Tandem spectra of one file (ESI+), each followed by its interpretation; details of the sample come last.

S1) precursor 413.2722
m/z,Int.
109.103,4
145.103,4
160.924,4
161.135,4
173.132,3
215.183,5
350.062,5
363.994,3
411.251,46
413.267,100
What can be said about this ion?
Ion formula probably C24H38NaO4+. A better scan would help confirm this. Retention time: 343 s.

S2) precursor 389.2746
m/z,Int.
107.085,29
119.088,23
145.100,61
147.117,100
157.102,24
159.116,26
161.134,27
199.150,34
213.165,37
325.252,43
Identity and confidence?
C24H37O4+; most likely C24H36O4 as [M+H]+. No structure assigned. A better scan would help confirm this. Retention time: 345 s.
Fragment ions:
- 107.085 C8H11+
- 145.100 C11H13+
- 147.117 C11H15+
- 157.102 C12H13+
- 159.116 C12H15+
- 325.252 C23H33O+ (CH2O2 + H2O lost)
Ranked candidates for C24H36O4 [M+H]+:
- 3,12-Diketocholanic acid, CC(CCC(=O)O)C1CCC2C3CCC4CC(=O)CCC4(C)C3CC(=O)C12C, p=0.48
- something else, p=0.52

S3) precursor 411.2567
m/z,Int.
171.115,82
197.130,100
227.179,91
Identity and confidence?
Ion formula probably C24H36NaO4+. A better scan would help confirm this. Retention time: 345 s.
Fragment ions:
- 227.179 C17H23+ (C7H13NaO4 lost)

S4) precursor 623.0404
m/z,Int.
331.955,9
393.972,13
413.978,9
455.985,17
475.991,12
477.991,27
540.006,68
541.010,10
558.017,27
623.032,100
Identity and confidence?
Reads as inorganic or metal-containing ion. A better scan would help confirm this. Retention time: 352 s.

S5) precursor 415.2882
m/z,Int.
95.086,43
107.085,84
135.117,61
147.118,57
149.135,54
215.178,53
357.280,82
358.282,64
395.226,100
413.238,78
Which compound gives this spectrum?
Ion formula probably C24H40NaO4+. Class: Steroids and steroid derivatives. A better scan would help confirm this. Retention time: 359 s.
Fragment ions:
- 95.086 C7H11+
- 107.085 C8H11+
- 135.117 C10H15+
- 147.118 C11H15+
- 357.280 C24H37O2+ (H3NaO2 lost)

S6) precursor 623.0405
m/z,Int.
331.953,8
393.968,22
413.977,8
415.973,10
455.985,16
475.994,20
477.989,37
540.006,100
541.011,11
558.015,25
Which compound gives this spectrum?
Reads as inorganic or metal-containing ion. A better scan would help confirm this. Retention time: 381 s.

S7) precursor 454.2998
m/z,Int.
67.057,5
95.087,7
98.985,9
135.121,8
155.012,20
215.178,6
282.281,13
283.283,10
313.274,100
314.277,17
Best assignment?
Probably LPE 16:0, C21H44NO7P, as [M+H]+. Retention time: 386 s.
Fragment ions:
- 95.087 C7H11+
- 98.985 H4O4P+
- 215.178 C16H23+
- 313.274 C19H37O3+ (C2H8NO4P lost)

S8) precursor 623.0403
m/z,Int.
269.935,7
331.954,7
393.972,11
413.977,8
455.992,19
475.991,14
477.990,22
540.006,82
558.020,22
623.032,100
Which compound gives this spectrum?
Reads as inorganic or metal-containing ion. A better scan would help confirm this. Retention time: 412 s.

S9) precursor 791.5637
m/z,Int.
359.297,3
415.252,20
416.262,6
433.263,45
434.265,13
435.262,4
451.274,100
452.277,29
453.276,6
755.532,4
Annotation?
Composition C48H80KO6+; not identified further. Another ion of the same compound would help confirm this. Much of the strong signal is not assigned to this ion. Retention time: 416 s.

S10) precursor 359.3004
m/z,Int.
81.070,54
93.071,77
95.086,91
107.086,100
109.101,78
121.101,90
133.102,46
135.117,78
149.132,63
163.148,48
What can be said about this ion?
Ion formula probably C24H39O2+. Retention time: 416 s.
Fragment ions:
- 81.070 C6H9+
- 93.071 C7H9+
- 95.086 C7H11+
- 107.086 C8H11+
- 109.101 C8H13+
- 121.101 C9H13+
- 133.102 C10H13+
- 135.117 C10H15+
- 149.132 C11H17+
- 163.148 C12H19+ (C12H20O2 lost)

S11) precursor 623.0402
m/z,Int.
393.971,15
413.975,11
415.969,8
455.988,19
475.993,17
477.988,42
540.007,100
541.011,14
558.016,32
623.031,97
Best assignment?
Reads as inorganic or metal-containing ion. A better scan would help confirm this. Retention time: 475 s.

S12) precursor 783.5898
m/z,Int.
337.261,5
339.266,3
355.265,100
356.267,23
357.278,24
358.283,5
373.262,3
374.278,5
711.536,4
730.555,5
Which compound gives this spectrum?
Ion formula probably C48H79O8+. Retention time: 494 s.
Fragment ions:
- 355.265 C24H35O2+
- 357.278 C24H37O2+
Ranked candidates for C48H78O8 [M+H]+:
- CC(CCC(=O)O)C1CCC2C3C(O)CC4CC(OC(=O)CCC(C)C5CCC6C7C(O)CC8CC(O)CCC8(C)C7CC(O)C56C)CCC4(C)C3CCC12C, p=0.25
- CC(CCC(=O)OC(=O)CCC(C)C1CCC2C3C(O)CC4CC(O)CCC4(C)C3CC(O)C12C)C1CCC2C3C(O)CC4CC(O)CCC4(C)C3CCC12C, p=0.16
- CC(CCC(=O)OC1CCC2(C)C(C1)CC(O)C1C2CC(O)C2(C)C(C(C)CCC(=O)O)CCC12)C1CCC2C3C(O)CC4CC(O)CCC4(C)C3CCC12C, p=0.12
- CC(CCC(=O)OC1CCC2(C)C(C1)CC(O)C1C2CC(O)C2(C)C(C(C)CCC(=O)O)CCC12)C1CCC2C3CCC4CC(O)CCC4(C)C3CC(O)C12C, p=0.05
- something else, p=0.42

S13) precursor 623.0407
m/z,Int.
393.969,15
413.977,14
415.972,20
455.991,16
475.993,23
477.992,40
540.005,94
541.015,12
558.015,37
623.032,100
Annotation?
Reads as inorganic or metal-containing ion. A better scan would help confirm this. Retention time: 508 s.

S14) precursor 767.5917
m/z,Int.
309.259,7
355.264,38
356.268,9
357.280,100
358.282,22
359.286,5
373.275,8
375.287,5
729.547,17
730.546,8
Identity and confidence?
C48H79O7+; most likely C48H78O7 as [M+H]+. No structure assigned. A better scan would help confirm this. Retention time: 516 s.
Fragment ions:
- 309.259 C23H33+
- 355.264 C24H35O2+
- 357.280 C24H37O2+
- 373.275 C24H37O3+
- 375.287 C24H39O3+
Ranked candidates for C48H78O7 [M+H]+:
- CC(CCC(=O)OC1CCC2(C)C(C1)CC(O)C1C2CCC2(C)C(C(C)CCC(=O)O)CCC12)C1CCC2C3C(O)CC4CC(O)CCC4(C)C3CCC12C, p=0.08
- CC(CCC(=O)OC1CCC2(C)C(CCC3C2CC(O)C2(C)C(C(C)CCC(=O)O)CCC32)C1)C1CCC2C3CCC4CC(O)CCC4(C)C3CC(O)C12C, p=0.06
- something else, p=0.86

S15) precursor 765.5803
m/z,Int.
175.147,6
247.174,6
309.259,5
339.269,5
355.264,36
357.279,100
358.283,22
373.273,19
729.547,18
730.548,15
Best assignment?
Ion formula probably C48H77O7+. Retention time: 517 s.
Fragment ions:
- 175.147 C13H19+
- 309.259 C23H33+
- 339.269 C24H35O+
- 355.264 C24H35O2+
- 357.279 C24H37O2+
- 373.273 C24H37O3+
- 729.547 C48H73O5+ (2 H2O lost)
Ranked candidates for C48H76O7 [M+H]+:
- CC(CCC(=O)OC1CCC2(C)C(CCC3C2CC(O)C2(C)C(C(C)CCC(=O)O)CCC32)C1)C1CCC2C3CCC4CC(O)CCC4(C)C3CC(=O)C12C, p=0.28
- something else, p=0.72

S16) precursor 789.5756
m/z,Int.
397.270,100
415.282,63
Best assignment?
C48H78NaO7+; most likely C48H78O7 as [M+Na]+. No structure assigned. Another ion of the same compound would help confirm this. Retention time: 539 s.

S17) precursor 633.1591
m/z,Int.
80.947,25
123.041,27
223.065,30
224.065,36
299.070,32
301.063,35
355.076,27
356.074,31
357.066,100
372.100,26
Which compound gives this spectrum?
Reads as siloxane background ion. A better scan would help confirm this. Retention time: 541 s.

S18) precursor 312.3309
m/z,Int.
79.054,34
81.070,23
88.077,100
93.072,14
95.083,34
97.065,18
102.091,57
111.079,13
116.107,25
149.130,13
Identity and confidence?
Ion formula probably C20H42NO+. A better scan would help confirm this. Retention time: 550 s.
Fragment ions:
- 79.054 C6H7+
- 81.070 C6H9+
- 88.077 C4H10NO+
- 95.083 C7H11+
- 97.065 C6H9O+
- 102.091 C5H12NO+
- 111.079 C7H11O+
- 116.107 C6H14NO+ (C14H28 lost)
Ranked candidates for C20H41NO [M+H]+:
- Icosanamide, CCCCCCCCCCCCCCCCCCCC(N)=O, p=0.15
- amylamine-C15:0, CCCCCCCCCCCCCCC(=O)NCCCCC, p=0.03
- something else, p=0.82

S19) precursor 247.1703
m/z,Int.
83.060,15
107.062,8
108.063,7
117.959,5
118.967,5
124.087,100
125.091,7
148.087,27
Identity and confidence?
Ion formula probably C12H19N6+. Retention time: 562 s.
Fragment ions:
- 83.060 C4H7N2+ (C8H12N4 lost)
- 124.087 C6H10N3+ (C6H9N3 lost)
- 148.087 C8H10N3+ (C4H9N3 lost)

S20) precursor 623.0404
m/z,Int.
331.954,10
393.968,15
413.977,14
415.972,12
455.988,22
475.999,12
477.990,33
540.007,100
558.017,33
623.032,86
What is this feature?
Reads as inorganic or metal-containing ion. A better scan would help confirm this. Retention time: 569 s.

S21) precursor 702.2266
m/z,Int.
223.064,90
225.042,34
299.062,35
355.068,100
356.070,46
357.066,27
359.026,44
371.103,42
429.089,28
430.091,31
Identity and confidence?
Reads as siloxane background ion. Retention time: 571 s.

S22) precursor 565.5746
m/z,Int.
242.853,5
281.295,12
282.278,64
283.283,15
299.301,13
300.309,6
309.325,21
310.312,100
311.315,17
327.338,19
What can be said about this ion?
[M+H]+ of C36H72N2O2; probably N-[2-(hexadecanoylamino)ethyl]octadecanamide, CCCCCCCCCCCCCCCCCC(=O)NCCNC(=O)CCCCCCCCCCCCCCC or a near isomer. Class: Fatty Acyls. Retention time: 584 s.
Fragment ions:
- 281.295 C18H37N2+
- 282.278 C18H36NO+
- 299.301 C18H39N2O+
- 309.325 C20H41N2+
- 310.312 C20H40NO+
- 327.338 C20H43N2O+
Ranked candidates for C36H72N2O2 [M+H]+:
- N-[2-(hexadecanoylamino)ethyl]octadecanamide, CCCCCCCCCCCCCCCCCC(=O)NCCNC(=O)CCCCCCCCCCCCCCC, p=0.73
- something else, p=0.27

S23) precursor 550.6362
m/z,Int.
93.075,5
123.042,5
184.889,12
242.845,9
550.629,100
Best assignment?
Reads as inorganic or metal-containing ion. Retention time: 585 s.

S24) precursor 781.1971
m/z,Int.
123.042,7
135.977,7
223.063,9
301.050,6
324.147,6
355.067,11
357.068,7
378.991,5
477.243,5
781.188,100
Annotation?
Reads as siloxane background ion. A better scan would help confirm this. Retention time: 597 s.

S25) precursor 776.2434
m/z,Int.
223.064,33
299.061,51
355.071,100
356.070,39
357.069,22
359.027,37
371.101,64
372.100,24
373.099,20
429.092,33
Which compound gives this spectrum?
Reads as siloxane background ion. Retention time: 599 s.

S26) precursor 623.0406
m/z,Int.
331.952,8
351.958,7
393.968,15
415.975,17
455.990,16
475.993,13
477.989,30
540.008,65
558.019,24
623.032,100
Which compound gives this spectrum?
Reads as inorganic or metal-containing ion. A better scan would help confirm this. Retention time: 600 s.

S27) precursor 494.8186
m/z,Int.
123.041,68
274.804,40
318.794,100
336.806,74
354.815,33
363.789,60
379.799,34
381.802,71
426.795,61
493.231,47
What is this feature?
Reads as inorganic or metal-containing ion. Retention time: 611 s.

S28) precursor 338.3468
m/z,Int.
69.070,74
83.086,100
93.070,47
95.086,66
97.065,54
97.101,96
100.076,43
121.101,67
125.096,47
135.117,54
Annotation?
C22H44NO+; most likely C22H43NO as [M+H]+. No structure assigned. A better scan would help confirm this. Retention time: 615 s.
Fragment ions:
- 69.070 C5H9+
- 83.086 C6H11+
- 93.070 C7H9+
- 95.086 C7H11+
- 97.065 C6H9O+
- 97.101 C7H13+
- 100.076 C5H10NO+
- 121.101 C9H13+
- 125.096 C8H13O+
- 135.117 C10H15+

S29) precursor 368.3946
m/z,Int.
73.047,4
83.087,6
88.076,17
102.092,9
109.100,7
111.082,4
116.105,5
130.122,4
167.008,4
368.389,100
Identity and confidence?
Ion formula probably C24H50NO+. A better scan would help confirm this. Retention time: 625 s.
Fragment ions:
- 88.076 C4H10NO+
- 102.092 C5H12NO+
- 109.100 C8H13+
- 116.105 C6H14NO+
- 130.122 C7H16NO+
- 368.389 C24H50NO+ precursor
Ranked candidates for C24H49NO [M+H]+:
- 4-icosylmorpholine, CCCCCCCCCCCCCCCCCCCCN1CCOCC1, p=0.34
- something else, p=0.66

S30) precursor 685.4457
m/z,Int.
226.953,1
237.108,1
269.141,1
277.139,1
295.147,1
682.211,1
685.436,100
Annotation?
Ion formula probably C42H63NaO4P+. Another ion of the same compound would help confirm this. Retention time: 673 s.

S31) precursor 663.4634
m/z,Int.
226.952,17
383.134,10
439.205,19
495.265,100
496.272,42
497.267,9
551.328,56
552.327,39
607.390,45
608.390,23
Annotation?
Likely Tris(2,4-di-tert-butylphenyl)phosphate, CC(C)(C)c1ccc(OP(=O)(Oc2ccc(C(C)(C)C)cc2C(C)(C)C)Oc2ccc(C(C)(C)C)cc2C(C)(C)C)c(C(C)(C)C)c1 (C42H63O4P, [M+H]+). Class: Organic phosphoric acids and derivatives. Retention time: 674 s.
Fragment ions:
- 383.134 C22H24O4P+
- 439.205 C26H32O4P+
- 495.265 C30H40O4P+ (C12H24 lost)
- 551.328 C34H48O4P+ (C8H16 lost)
- 607.390 C38H56O4P+ (C4H8 lost)
Ranked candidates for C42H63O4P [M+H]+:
- Tris(2,4-di-tert-butylphenyl)phosphate, CC(C)(C)c1ccc(OP(=O)(Oc2ccc(C(C)(C)C)cc2C(C)(C)C)Oc2ccc(C(C)(C)C)cc2C(C)(C)C)c(C(C)(C)C)c1, p=0.82
- something else, p=0.18

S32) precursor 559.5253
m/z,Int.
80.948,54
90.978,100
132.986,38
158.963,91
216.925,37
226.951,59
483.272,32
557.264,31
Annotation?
Reads as inorganic or metal-containing ion. Retention time: 681 s.

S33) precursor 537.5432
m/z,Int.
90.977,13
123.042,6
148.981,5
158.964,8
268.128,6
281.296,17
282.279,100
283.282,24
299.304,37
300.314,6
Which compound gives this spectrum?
[M+H]+ of C34H68N2O2; a weak lead is N-[2-(hexadecanoylamino)ethyl]hexadecanamide, CCCCCCCCCCCCCCCC(=O)NCCNC(=O)CCCCCCCCCCCCCCC or something close to it. Class: Fatty Acyls. Retention time: 687 s.
Fragment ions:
- 123.042 C7H7O2+
- 281.296 C18H37N2+
- 282.279 C18H36NO+
- 299.304 C18H39N2O+
Ranked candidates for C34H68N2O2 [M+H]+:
- N-[2-(hexadecanoylamino)ethyl]hexadecanamide, CCCCCCCCCCCCCCCC(=O)NCCNC(=O)CCCCCCCCCCCCCCC, p=0.60
- something else, p=0.40

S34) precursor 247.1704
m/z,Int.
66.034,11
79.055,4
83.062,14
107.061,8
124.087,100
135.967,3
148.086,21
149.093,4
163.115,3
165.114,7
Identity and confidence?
Ion formula probably C12H19N6+. Retention time: 690 s.
Fragment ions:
- 66.034 C4H4N+ (C8H15N5 lost)
- 83.062 C4H7N2+ (C8H12N4 lost)
- 107.061 C6H7N2+ (C6H12N4 lost)
- 124.087 C6H10N3+ (C6H9N3 lost)
- 148.086 C8H10N3+ (C4H9N3 lost)
- 165.114 C8H13N4+ (C4H6N2 lost)

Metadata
Source: Homo sapiens
MS platform: maXis
Study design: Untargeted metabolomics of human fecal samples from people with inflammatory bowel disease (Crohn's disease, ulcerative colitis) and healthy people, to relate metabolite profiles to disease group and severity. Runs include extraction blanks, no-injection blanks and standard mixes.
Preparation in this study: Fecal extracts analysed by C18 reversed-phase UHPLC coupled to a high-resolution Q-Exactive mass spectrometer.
Material: feces
Clinical group: Crohn's disease
Dataset: IBD Severity Part 2 Human Samples
Repository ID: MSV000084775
